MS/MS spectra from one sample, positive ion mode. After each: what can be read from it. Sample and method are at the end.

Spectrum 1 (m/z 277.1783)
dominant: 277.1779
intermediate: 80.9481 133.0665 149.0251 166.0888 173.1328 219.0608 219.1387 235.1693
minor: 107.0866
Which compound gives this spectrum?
Best ion formula, uncertain: C17H25O3+. This scan alone may not settle the call. tR 4.6 min.

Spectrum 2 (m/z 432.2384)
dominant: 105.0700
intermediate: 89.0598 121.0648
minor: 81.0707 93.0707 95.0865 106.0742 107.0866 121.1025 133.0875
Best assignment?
Fragments: 121.0648 C8H9O+, 105.0700 C8H9+, 95.0865 C7H11+. Best ion formula, uncertain: C24H34NO6+. tR 4.5 min.
Ranked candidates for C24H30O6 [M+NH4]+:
  Cc1ccc(C2OC3COC(c4ccc(C(C)C)cc4)OC3C(C(O)CO)O2)cc1 (in silico) 0.09
  CCc1ccc(C2OC3COC(c4ccc(CC)cc4)OC3C(C(O)CO)O2)cc1 0.03
  Cc1ccc(C2OCC3OC(c4ccc(C(C)C)cc4)OC(C(O)CO)C3O2)cc1 (in silico) 0.03
  none of these 0.85

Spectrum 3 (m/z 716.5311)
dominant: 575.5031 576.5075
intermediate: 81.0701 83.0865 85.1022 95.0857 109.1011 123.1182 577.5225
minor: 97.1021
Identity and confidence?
Small ions: 109.1011 C8H13+, 97.1021 C7H13+, 95.0857 C7H11+, 85.1022 C6H13+, 83.0865 C6H11+, 81.0701 C6H9+. tR 4.5 min.

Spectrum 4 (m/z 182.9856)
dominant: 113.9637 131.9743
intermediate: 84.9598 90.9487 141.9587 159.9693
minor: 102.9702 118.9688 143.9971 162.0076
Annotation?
Reads as inorganic or metal-containing ion. tR 4.6 min.

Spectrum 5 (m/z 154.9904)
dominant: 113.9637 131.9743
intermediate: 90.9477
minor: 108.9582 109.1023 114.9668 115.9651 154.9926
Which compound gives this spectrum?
Reads as inorganic or metal-containing ion. tR 4.6 min.

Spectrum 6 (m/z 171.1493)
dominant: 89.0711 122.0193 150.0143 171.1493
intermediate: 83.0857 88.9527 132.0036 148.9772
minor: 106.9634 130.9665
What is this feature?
Best ion formula, uncertain: C9H19N2O+. This spectrum alone may not be enough to confirm it. tR 4.5 min.

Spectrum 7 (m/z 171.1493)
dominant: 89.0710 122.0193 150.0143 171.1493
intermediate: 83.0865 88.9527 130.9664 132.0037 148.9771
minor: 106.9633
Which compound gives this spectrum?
Best ion formula, uncertain: C9H19N2O+. This spectrum alone may not be enough to confirm it. Much of the strong signal is not assigned to this ion. tR 4.4 min.

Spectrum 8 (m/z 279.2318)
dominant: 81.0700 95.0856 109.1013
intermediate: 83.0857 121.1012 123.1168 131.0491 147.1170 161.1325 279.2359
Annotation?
Fragments: 123.1168 C9H15+, 109.1013 C8H13+, 95.0856 C7H11+, 81.0700 C6H9+. Probably FA 18:3, C18H30O2, as [M+H]+. tR 4.3 min.

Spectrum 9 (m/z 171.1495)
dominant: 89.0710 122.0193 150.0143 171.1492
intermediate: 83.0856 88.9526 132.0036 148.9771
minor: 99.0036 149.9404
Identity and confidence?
Best ion formula, uncertain: C9H19N2O+. This spectrum alone may not be enough to confirm it. tR 4.3 min.

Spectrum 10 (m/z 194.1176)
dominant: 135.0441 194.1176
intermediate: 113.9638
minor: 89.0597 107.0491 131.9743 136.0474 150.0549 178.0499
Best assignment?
Mass differences fit C3H9N to 135.0441. Fragment formulas: 150.0549 C8H8NO2+, 135.0441 C8H7O2+, 107.0491 C7H7O+. Best ion formula, uncertain: C11H16NO2+. tR 4.5 min.

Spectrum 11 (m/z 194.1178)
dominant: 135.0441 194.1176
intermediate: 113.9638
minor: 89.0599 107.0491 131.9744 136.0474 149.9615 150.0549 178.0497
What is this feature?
Mass differences fit C3H9N to 135.0441. Best ion formula, uncertain: C11H16NO2+. tR 4.3 min.

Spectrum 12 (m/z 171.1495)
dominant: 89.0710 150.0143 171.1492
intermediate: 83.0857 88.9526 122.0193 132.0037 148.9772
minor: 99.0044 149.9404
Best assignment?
Best ion formula, uncertain: C9H19N2O+. This spectrum alone may not be enough to confirm it. tR 4.6 min.

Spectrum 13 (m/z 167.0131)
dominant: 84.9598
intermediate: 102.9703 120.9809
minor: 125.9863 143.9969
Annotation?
Reads as inorganic or metal-containing ion. tR 4.6 min.

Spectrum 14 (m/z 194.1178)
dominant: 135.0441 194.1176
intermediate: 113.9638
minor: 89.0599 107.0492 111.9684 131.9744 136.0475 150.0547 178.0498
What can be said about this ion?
Mass differences fit C3H9N to 135.0441. Fragment formulas: 150.0547 C8H8NO2+, 135.0441 C8H7O2+, 107.0492 C7H7O+. Best ion formula, uncertain: C11H16NO2+. tR 4.6 min.

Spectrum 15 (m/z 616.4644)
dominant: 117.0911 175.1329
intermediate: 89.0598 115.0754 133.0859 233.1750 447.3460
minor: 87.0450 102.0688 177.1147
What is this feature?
Main product ions: 175.1329 C9H19O3+, 117.0911 C6H13O2+, 89.0598 C4H9O2+. Likely PPG (10), CC(O)COC(C)COC(C)COC(C)COC(C)COC(C)COC(C)COC(C)COC(C)COC(C)CO or a close isomer (C30H62O11, [M+NH4]+). Likely class: Organooxygen compounds. tR 4.5 min.
Ranked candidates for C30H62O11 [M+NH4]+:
  PPG (10), CC(O)COC(C)COC(C)COC(C)COC(C)COC(C)COC(C)COC(C)COC(C)COC(C)CO 0.47
  CC(O)COC(C)COC(C)COC(C)COC(C)COCC(C)OCC(C)OCC(C)OCC(C)OCC(C)O 0.05
  none of these 0.48

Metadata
Sample origin: Zea mays
MS platform: Q-Exactive
Preparation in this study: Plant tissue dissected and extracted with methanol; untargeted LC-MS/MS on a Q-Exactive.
Extract: methanol
Treatment: untreated control
Material: corn plant tissue
Title: Corn-Bacillus Interaction V
